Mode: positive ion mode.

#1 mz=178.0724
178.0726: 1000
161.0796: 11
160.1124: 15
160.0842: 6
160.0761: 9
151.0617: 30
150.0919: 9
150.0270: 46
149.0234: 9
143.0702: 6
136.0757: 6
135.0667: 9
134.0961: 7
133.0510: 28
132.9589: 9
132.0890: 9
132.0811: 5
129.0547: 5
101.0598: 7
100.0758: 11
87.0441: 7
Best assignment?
Tentative composition C7H8N5O+. This spectrum alone may not be enough to confirm it. Observed at 407 s.

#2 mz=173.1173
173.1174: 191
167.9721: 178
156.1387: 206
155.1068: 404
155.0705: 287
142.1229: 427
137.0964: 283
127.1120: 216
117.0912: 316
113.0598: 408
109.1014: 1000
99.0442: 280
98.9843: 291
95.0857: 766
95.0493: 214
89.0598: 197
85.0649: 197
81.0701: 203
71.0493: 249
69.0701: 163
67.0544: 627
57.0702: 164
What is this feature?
Ion C9H17O3+, likely [M+H]+ of C9H16O3; structure open. Confidence 0.89. Observed at 408 s.
Peaks: m/z 173.1174 C9H17O3+ (precursor); m/z 155.1068 C9H15O2+; m/z 137.0964 C9H13O+; m/z 127.1120 C8H15O+; m/z 117.0912 C6H13O2+; m/z 113.0598 C6H9O2+; m/z 109.1014 C8H13+; m/z 99.0442 C5H7O2+; m/z 95.0857 C7H11+; m/z 95.0493 C6H7O+; m/z 89.0598 C4H9O2+; m/z 85.0649 C5H9O+; m/z 81.0701 C6H9+; m/z 71.0493 C4H7O+; m/z 69.0701 C5H9+; m/z 67.0544 C5H7+; m/z 57.0702 C4H9+

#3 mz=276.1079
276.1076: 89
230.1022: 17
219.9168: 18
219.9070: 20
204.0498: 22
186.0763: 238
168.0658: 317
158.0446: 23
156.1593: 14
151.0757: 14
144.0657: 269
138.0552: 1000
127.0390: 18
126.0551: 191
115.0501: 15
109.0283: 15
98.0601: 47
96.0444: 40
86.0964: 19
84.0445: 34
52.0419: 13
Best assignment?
[M+H-H2O]+ of C11H19NO8, probably N-Acetylmuramic Acid, CC(=O)NC1C(O)OC(CO)C(O)C1OC(C)C(=O)O. Likely class: Organooxygen compounds. Confidence 0.77. Observed at 408 s.
Peaks: m/z 276.1076 C11H18NO7+ (precursor); m/z 186.0763 C8H12NO4+; m/z 168.0658 C8H10NO3+; m/z 144.0657 C6H10NO3+; m/z 138.0552 C7H8NO2+; m/z 126.0551 C6H8NO2+; m/z 98.0601 C5H8NO+
Candidates, with the chance of each: N-Acetylmuramic Acid, CC(=O)NC1C(O)OC(CO)C(O)C1OC(C)C(=O)O as [M+H-H2O]+, p=0.77; CC(O)=NC1C2OCC(O2)C(O)C1OC(C)C(=O)O as [M+H]+, p=0.13; other, p=0.10

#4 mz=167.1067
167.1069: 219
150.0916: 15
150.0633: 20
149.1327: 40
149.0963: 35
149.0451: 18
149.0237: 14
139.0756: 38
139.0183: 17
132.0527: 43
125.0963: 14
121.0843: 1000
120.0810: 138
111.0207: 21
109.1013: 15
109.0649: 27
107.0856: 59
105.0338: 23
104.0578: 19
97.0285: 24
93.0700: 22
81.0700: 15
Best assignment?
Low-mass fragments fit 120.0810 C8H10N+, 107.0856 C8H11+. Observed at 410 s.

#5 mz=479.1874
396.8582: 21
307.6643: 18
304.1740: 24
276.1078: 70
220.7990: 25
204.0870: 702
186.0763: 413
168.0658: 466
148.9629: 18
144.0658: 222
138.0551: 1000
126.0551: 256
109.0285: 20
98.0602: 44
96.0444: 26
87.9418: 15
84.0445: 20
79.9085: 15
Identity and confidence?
[M+H-H2O]+ of C19H32N2O13; probably (NAG)(NAM)-None, CC(=O)NC1C(OC2C(CO)OC(O)C(NC(C)=O)C2OC(C)C(=O)O)OC(CO)C(O)C1O or a near isomer. Likely class: Organooxygen compounds. Confidence 0.82. Observed at 412 s.
Peaks: m/z 276.1078 C11H18NO7+; m/z 204.0870 C8H14NO5+; m/z 186.0763 C8H12NO4+; m/z 168.0658 C8H10NO3+; m/z 144.0658 C6H10NO3+; m/z 138.0551 C7H8NO2+; m/z 126.0551 C6H8NO2+; m/z 98.0602 C5H8NO+
Candidates, with the chance of each: (NAG)(NAM)-None, CC(=O)NC1C(OC2C(CO)OC(O)C(NC(C)=O)C2OC(C)C(=O)O)OC(CO)C(O)C1O as [M+H-H2O]+, p=0.48; (NAG)(anNAM)-None, CC(=O)NC1C(OC2C3COC(O3)C(NC(C)=O)C2OC(C)C(=O)O)OC(CO)C(O)C1O as [M+H]+, p=0.07; beta-MurNAc-(1->4)-GlcpNAc, CC(=O)NC1C(O)OC(CO)C(OC2OC(CO)C(O)C(OC(C)C(=O)O)C2NC(C)=O)C1O as [M+H-H2O]+, p=0.07; CC(=O)NC1C(OC(=O)C(C)OC2C(O)C(CO)OC(O)C2NC(C)=O)OC(CO)C(O)C1O as [M+H-H2O]+, p=0.03; other, p=0.35

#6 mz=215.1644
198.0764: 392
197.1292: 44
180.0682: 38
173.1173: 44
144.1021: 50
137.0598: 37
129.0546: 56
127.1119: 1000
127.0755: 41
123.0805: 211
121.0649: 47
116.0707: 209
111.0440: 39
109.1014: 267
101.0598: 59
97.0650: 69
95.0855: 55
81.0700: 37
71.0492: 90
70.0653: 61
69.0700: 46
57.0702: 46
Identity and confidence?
Ion C12H23O3+, likely [M+H]+ of C12H22O3; structure open. Confidence 0.89. Observed at 413 s.
Peaks: m/z 173.1173 C9H17O3+; m/z 129.0546 C6H9O3+; m/z 127.1119 C8H15O+; m/z 127.0755 C7H11O2+; m/z 109.1014 C8H13+; m/z 101.0598 C5H9O2+; m/z 97.0650 C6H9O+; m/z 95.0855 C7H11+; m/z 71.0492 C4H7O+; m/z 69.0700 C5H9+; m/z 57.0702 C4H9+

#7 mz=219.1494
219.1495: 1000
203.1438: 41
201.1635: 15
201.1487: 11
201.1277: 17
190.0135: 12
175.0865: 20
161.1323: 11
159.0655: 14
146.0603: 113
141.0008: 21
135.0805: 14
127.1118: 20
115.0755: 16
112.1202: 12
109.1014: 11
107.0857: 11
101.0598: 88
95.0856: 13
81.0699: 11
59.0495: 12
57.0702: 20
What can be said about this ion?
Tentative composition C13H19N2O+. Observed at 413 s.

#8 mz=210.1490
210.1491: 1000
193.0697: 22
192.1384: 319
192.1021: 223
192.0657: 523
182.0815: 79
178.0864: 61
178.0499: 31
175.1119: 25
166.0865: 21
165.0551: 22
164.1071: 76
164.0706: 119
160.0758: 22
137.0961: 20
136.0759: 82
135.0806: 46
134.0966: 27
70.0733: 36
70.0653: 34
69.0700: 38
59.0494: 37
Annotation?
Ion C12H20NO2+, likely [M+H]+ of C12H19NO2; structure open. Observed at 415 s.

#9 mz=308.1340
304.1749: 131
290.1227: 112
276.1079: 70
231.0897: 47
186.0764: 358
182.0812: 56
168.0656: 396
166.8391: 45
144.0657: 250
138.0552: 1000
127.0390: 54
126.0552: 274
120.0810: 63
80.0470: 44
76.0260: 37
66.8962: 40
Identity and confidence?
Tentatively COC1OC(CO)C(O)C(OC(C)C(=O)O)C1NC(C)=O or a related isomer (C12H21NO8, [M+H]+). Likely class: Organooxygen compounds. Confidence 0.51. Observed at 417 s.
Peaks: m/z 276.1079 C11H18NO7+; m/z 186.0764 C8H12NO4+; m/z 182.0812 C9H12NO3+; m/z 168.0656 C8H10NO3+; m/z 144.0657 C6H10NO3+; m/z 138.0552 C7H8NO2+; m/z 127.0390 C6H7O3+; m/z 126.0552 C6H8NO2+; m/z 120.0810 C8H10N+
Candidates for C12H21NO8 [M+H]+, with the chance of each: COC1OC(CO)C(O)C(OC(C)C(=O)O)C1NC(C)=O, p=0.28; other, p=0.72

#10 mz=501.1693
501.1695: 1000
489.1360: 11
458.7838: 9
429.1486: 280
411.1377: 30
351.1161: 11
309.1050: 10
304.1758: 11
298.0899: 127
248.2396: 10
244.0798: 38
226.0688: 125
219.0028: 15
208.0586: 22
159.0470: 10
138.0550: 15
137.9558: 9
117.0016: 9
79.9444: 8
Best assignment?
[M+Na]+ of C19H30N2O12, probably (NAG)(anNAM)-None, CC(=O)NC1C(OC2C3COC(O3)C(NC(C)=O)C2OC(C)C(=O)O)OC(CO)C(O)C1O. Confidence 0.77. Observed at 417 s.
Peaks: m/z 501.1695 C19H30N2NaO12+ (precursor); m/z 429.1486 C16H26N2NaO10+; m/z 411.1377 C16H24N2NaO9+; m/z 304.1758 C14H26NO6+; m/z 298.0899 C11H17NNaO7+; m/z 244.0798 C8H15NNaO6+; m/z 226.0688 C8H13NNaO5+; m/z 208.0586 C8H11NNaO4+; m/z 138.0550 C7H8NO2+
Candidates for C19H30N2O12 [M+Na]+, with the chance of each: (NAG)(anNAM)-None, CC(=O)NC1C(OC2C3COC(O3)C(NC(C)=O)C2OC(C)C(=O)O)OC(CO)C(O)C1O, p=0.77; other, p=0.23

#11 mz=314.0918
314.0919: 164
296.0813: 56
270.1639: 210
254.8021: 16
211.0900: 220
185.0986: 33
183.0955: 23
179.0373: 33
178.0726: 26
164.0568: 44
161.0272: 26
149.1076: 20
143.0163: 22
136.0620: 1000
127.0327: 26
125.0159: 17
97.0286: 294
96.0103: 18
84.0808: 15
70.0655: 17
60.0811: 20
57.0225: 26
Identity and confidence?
[M+H]+ of C11H15N5O4S; best candidate, uncertain: 5'-Deoxy-5'-(methylsulfinyl)adenosine, C[S+]([O-])CC1OC(n2cnc3c(N)ncnc32)C(O)C1O. Likely class: 5'-deoxyribonucleosides. Confidence 0.69. Observed at 418 s.
Peaks: m/z 314.0919 C11H16N5O4S+ (precursor); m/z 296.0813 C11H14N5O3S+; m/z 211.0900 C10H15N2OS+; m/z 164.0568 C6H6N5O+; m/z 136.0620 C5H6N5+; m/z 97.0286 C5H5O2+
Candidates for C11H15N5O4S [M+H]+, with the chance of each: 5'-Deoxy-5'-(methylsulfinyl)adenosine, C[S+]([O-])CC1OC(n2cnc3c(N)ncnc32)C(O)C1O, p=0.69; other, p=0.31

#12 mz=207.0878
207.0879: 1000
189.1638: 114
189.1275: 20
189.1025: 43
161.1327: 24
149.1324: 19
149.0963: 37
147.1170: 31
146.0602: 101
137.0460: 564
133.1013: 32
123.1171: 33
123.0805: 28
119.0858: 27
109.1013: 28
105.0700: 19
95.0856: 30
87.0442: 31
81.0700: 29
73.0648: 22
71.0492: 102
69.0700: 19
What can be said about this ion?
Ion C9H11N4O2+, likely [M+H]+ of C9H10N4O2; structure open. Confidence 0.77. Observed at 419 s.
Peaks: m/z 207.0879 C9H11N4O2+ (precursor); m/z 137.0460 C5H5N4O+; m/z 95.0856 C7H11+; m/z 87.0442 C4H7O2+; m/z 81.0700 C6H9+; m/z 71.0492 C4H7O+

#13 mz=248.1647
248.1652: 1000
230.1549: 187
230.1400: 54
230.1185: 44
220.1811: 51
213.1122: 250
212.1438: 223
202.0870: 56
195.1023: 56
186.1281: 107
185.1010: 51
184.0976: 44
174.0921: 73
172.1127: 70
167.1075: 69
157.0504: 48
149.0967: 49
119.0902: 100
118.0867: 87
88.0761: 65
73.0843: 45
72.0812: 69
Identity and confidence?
Ion C15H22NO2+, likely [M+H]+ of C15H21NO2; structure open. Confidence 0.85. Observed at 423 s.
Peaks: m/z 248.1652 C15H22NO2+ (precursor); m/z 230.1549 C15H20NO+; m/z 212.1438 C15H18N+; m/z 186.1281 C13H16N+; m/z 174.0921 C11H12NO+; m/z 172.1127 C12H14N+; m/z 167.1075 C10H15O2+; m/z 149.0967 C10H13O+; m/z 118.0867 C5H12NO2+; m/z 88.0761 C4H10NO+; m/z 72.0812 C4H10N+

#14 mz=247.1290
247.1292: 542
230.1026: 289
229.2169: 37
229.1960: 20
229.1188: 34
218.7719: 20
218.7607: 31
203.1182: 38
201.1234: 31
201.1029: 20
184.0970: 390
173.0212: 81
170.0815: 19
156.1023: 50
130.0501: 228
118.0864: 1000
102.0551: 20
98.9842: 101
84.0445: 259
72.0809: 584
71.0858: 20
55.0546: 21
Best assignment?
[M+H]+ of C10H18N2O5; best candidate, uncertain: gamma-glutamylvaline, CC(C)C(NC(=O)CCC(N)C(=O)O)C(=O)O. Likely class: Carboxylic acids and derivatives. Confidence 0.69. Observed at 424 s.
Peaks: m/z 247.1292 C10H19N2O5+ (precursor); m/z 230.1026 C10H16NO5+; m/z 184.0970 C9H14NO3+; m/z 156.1023 C8H14NO2+; m/z 130.0501 C5H8NO3+; m/z 118.0864 C5H12NO2+; m/z 84.0445 C4H6NO+; m/z 72.0809 C4H10N+
Candidates for C10H18N2O5 [M+H]+, with the chance of each: gamma-glutamylvaline, CC(C)C(NC(=O)CCC(N)C(=O)O)C(=O)O, p=0.69; 2-amino-5-[[(1S)-1-carboxybutyl]amino]-5-oxopentanoic acid, CCCC(NC(=O)CCC(N)C(=O)O)C(=O)O, p=0.04; other, p=0.27

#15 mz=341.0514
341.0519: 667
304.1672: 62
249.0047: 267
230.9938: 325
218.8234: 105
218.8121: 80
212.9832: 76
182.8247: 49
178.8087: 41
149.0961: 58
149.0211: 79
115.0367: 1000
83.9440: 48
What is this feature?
Tentatively O=S(=O)(O)CC1OC(OCC(O)CO)C(O)C(O)C1O or a related isomer (C9H18O10S, [M+Na]+). Likely class: Glycerolipids. Confidence 0.69. Observed at 424 s.
Peaks: m/z 341.0519 C9H18NaO10S+ (precursor); m/z 249.0047 C6H10NaO7S+; m/z 115.0367 C3H8NaO3+
Candidates for C9H18O10S [M+Na]+, with the chance of each: O=S(=O)(O)CC1OC(OCC(O)CO)C(O)C(O)C1O, p=0.69; O=S(=O)(O)CC1OC(OC(CO)CO)C(O)C(O)C1O, p=0.13; other, p=0.18

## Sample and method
Listed for the study as a whole: Synechococcus, environmental samples
Acquired on: Q Exactive HF
Preparation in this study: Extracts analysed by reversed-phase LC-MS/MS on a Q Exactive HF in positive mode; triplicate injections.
Material: algae extract
Method: positive mode LC-MS/MS, Q Exactive HF
Study: DOM Interlab-LCMS 2021 - Lab24
Repository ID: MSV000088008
